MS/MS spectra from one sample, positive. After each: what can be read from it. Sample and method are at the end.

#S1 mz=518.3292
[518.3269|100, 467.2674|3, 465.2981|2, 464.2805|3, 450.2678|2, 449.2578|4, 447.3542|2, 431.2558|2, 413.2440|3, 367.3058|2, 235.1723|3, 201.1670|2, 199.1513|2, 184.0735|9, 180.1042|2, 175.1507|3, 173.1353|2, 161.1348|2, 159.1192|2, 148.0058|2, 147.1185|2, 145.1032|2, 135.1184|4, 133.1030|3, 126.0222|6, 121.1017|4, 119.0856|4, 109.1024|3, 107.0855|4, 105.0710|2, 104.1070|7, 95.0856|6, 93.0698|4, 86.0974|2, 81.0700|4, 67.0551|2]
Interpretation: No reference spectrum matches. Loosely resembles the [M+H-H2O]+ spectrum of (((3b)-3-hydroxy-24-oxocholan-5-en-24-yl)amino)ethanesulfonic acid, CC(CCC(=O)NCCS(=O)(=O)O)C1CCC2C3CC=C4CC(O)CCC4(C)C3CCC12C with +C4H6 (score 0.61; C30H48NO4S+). Formula: undetermined. Mass differences fit C5H8 to 450.2678. By mass alone: 107.0855 C8H11+, 104.1070 C5H14NO+, 95.0856 C7H11+, 93.0698 C7H9+, 81.0700 C6H9+. Possible markers: 104.1070 (choline). Eluted at 270 s.

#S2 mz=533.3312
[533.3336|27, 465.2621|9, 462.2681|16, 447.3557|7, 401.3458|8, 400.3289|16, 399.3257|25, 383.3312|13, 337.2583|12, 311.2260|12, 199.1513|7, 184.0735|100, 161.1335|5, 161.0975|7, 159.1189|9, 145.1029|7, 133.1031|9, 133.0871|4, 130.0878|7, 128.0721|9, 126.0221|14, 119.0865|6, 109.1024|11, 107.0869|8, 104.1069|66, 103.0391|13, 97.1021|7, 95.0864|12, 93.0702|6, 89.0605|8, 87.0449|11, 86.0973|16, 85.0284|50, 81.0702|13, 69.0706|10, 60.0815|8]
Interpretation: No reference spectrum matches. Formula: undetermined. By mass alone: 104.1069 C5H14NO+, 103.0391 C4H7O3+, 86.0973 C5H12N+, 85.0284 C4H5O2+, 81.0702 C6H9+. Possible markers: 104.1069 (choline), 85.0284 (the acylcarnitine marker). Eluted at 273 s.

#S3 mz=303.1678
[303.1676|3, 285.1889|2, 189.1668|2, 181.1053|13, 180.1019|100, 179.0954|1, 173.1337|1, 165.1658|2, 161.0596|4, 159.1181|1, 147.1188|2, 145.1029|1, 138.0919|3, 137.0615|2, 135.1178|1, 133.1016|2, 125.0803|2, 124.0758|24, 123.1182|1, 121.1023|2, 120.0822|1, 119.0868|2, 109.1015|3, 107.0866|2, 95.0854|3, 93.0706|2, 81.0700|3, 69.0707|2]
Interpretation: Main product ions: 180.1019 C10H14NO2+, 124.0758 C7H10NO+. Tentative composition C17H23N2O3+. Eluted at 275 s.

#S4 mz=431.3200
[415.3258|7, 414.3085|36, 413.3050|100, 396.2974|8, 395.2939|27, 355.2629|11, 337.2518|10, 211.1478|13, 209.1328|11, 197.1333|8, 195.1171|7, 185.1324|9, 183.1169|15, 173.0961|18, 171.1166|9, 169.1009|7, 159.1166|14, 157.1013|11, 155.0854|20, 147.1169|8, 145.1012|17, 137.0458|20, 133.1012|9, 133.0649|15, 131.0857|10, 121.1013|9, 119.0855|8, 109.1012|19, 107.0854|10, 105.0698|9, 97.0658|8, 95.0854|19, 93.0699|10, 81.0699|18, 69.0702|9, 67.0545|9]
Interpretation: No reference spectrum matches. Formula: undetermined. By mass alone: 155.0854 C12H11+, 145.1012 C11H13+, 109.1012 C8H13+, 95.0854 C7H11+, 81.0699 C6H9+. Eluted at 276 s.

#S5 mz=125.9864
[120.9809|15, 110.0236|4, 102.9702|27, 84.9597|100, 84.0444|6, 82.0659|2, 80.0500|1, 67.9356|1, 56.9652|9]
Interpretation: Likely calcium adduct ion: CaC3H4NO2+. Eluted at 279 s.

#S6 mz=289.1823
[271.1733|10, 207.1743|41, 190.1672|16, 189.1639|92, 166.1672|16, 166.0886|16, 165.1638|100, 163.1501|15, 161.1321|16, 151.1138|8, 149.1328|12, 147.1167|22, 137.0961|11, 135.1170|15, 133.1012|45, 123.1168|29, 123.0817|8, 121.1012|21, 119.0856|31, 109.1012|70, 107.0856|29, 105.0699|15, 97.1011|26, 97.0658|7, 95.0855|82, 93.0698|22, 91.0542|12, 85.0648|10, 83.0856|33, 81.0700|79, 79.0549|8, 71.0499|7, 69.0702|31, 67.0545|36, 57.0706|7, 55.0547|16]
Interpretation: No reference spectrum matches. Tentative formulas, best first: C15H29O3S+ (94% of fragment height). If C15H29O3S+: assigned ions: 189.1639 C14H21+, 165.1638 C12H21+, 95.0855 C7H11+. Eluted at 285 s.

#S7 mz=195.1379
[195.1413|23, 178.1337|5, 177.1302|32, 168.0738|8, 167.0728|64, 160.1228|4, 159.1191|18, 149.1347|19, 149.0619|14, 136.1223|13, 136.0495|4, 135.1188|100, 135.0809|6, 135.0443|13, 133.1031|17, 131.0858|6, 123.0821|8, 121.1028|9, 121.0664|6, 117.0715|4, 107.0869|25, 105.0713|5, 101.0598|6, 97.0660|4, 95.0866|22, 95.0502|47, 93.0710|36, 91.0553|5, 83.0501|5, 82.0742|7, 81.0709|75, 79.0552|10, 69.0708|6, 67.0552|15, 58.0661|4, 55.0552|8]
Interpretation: Ion formula C12H19O2+; adduct and structure open. This scan alone may not settle the call. Eluted at 299 s.

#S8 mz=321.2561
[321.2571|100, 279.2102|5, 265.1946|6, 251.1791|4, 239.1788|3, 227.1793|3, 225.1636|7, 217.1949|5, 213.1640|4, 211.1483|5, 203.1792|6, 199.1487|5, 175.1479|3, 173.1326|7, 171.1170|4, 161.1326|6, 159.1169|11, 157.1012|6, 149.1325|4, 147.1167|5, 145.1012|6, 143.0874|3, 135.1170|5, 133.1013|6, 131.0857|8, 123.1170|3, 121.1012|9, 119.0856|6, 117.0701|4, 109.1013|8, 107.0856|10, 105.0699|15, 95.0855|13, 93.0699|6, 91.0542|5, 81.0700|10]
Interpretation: Tentative composition C24H33+. The call may need more than this one scan. Eluted at 300 s.
Possible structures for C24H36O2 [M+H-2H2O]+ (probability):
0.20 CC12CCC(O)CC1=CC(O)C1C2CCC2(C)C(C3=CCCC3)CCC12
0.04 CC#CC(C)(O)C1CCC2C3CC=C4CC(O)CCC4(C)C3CCC21C
0.04 CC12CCC(C3=CCCC3)CC1=CC(O)C1C2CCC2(C)C(O)CCC12
0.72 something else

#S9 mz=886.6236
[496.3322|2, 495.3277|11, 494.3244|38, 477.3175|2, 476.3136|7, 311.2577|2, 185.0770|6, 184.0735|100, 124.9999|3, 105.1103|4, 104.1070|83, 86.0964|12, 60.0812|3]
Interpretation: Fragments: 184.0735 C5H15NO4P+, 104.1070 C5H14NO+, 86.0964 C5H12N+. Tentatively the lipid PC 44:8 (C52H88NO8P, [M+H]+). Eluted at 301 s.

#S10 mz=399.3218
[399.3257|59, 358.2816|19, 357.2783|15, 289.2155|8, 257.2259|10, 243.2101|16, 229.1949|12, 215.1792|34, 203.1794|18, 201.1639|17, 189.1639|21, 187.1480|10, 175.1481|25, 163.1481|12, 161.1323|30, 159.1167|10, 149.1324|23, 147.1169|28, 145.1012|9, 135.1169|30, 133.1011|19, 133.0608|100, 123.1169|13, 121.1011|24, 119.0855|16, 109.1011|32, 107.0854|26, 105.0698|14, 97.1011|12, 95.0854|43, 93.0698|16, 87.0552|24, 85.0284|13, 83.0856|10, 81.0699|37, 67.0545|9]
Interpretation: Tentative composition C27H43O2+. This scan alone may not settle the call. Eluted at 304 s.
Possible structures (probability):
0.15 3beta,7beta-Dihydroxy-5beta-cholestan-26-oic acid, CC(CCCC(C)C1CCC2C3C(O)CC4CC(O)CCC4(C)C3CCC12C)C(=O)O as [M+H-2H2O]+
0.15 3-hydroxy-5-cholestenoic acid, CC(CCCC(C)C1CCC2C3CC=C4CC(O)CCC4(C)C3CCC12C)C(=O)O as [M+H-H2O]+
0.70 something else

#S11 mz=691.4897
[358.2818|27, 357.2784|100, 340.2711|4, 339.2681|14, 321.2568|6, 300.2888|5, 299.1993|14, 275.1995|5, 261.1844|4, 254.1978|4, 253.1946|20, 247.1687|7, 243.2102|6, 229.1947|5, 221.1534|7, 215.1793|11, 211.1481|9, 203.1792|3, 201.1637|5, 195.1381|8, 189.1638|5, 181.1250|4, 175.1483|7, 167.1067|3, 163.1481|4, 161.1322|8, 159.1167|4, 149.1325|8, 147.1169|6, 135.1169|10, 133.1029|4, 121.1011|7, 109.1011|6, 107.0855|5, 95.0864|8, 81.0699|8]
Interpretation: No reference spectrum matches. Formula: undetermined. By mass alone: 161.1322 C12H17+, 149.1325 C11H17+, 135.1169 C10H15+, 95.0864 C7H11+, 81.0699 C6H9+. Eluted at 305 s.

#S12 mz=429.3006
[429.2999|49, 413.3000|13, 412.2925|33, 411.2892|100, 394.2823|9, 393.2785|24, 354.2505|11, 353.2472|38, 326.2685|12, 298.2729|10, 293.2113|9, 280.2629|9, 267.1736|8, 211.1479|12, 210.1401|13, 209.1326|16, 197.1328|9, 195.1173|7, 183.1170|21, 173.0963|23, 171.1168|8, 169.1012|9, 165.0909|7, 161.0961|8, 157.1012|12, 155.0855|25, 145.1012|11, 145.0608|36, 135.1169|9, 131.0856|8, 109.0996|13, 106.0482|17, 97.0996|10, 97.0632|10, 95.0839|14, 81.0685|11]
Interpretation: Tentative composition C25H42NaO4+. This ion alone may not settle the call. Eluted at 312 s.

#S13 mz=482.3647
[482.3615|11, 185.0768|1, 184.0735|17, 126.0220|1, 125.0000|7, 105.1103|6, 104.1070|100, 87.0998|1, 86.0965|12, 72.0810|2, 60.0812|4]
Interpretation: Main product ions: 184.0735 C5H15NO4P+, 104.1070 C5H14NO+. Probably LPC O-16:0, C24H52NO6P, as [M+H]+. Eluted at 316 s.

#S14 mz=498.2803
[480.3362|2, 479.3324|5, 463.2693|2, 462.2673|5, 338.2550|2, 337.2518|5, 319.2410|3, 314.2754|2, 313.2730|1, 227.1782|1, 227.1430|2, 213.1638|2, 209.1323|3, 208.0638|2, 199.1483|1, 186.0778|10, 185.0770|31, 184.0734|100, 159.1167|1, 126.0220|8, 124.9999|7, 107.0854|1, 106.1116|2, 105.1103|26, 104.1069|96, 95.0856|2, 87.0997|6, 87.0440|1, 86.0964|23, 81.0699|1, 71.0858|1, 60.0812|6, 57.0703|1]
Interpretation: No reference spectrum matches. Formula: undetermined. By mass alone: 104.1069 C5H14NO+, 86.0964 C5H12N+, 60.0812 C3H10N+. Possible markers: 104.1069 (choline). Eluted at 318 s.

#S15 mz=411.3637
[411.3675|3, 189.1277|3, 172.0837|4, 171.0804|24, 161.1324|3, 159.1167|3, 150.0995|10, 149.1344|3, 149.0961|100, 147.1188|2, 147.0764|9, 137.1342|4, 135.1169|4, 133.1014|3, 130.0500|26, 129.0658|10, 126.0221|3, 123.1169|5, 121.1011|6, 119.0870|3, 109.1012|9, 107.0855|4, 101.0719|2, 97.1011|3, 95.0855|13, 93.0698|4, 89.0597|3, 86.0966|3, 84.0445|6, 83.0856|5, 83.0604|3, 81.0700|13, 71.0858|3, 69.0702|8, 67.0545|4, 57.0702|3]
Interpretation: Fragments: 171.0804 C12H11O+, 149.0961 C10H13O+, 95.0855 C7H11+. Tentative composition C29H47O+. Eluted at 325 s.
Possible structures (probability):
0.07 CC(C)=CCCC(C)CCCC(C)=CCCC1(C)CCc2cc(C)c(C)c(C)c2O1 as [M+H]+
0.04 CC(C)=CCCC(C)=CCCC(C)CCCC1(C)CCc2c(C)cc(C)c(C)c2O1 as [M+H]+ (in silico)
0.03 CC(C)=CCCC(C)CCCC(C)CCCC1(C)CCc2c(C)c(O)c(C)c(C)c2O1 as [M+H-H2O]+
0.86 something else

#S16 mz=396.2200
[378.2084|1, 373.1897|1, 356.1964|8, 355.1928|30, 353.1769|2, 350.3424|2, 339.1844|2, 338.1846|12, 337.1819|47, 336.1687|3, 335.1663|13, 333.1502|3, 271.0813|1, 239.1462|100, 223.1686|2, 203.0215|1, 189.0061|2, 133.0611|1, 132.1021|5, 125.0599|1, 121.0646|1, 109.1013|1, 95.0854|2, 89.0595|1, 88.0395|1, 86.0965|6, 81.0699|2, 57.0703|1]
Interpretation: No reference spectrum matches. Tentative formulas, best first: C21H34NO4S+ (80% of fragment height). Top candidate: [M+H]+ of C21H33NO4S. If C21H34NO4S+: main product ions: 355.1928 C19H31O4S+, 337.1819 C19H29O3S+, 239.1462 C14H23OS+. Eluted at 329 s.

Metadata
Sample origin: Mus musculus
MS platform: Q Exactive
Preparation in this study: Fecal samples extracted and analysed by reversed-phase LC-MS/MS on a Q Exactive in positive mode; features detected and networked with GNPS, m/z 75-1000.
Material: feces
Method: RPLC positive mode Q Exactive
Time: age 12 weeks
Health: obstructive sleep apnea model
Treatment: intermittent hypoxia and hypercapnia
Genotype: Ldlr knockout
Medium: high-fat diet
Title: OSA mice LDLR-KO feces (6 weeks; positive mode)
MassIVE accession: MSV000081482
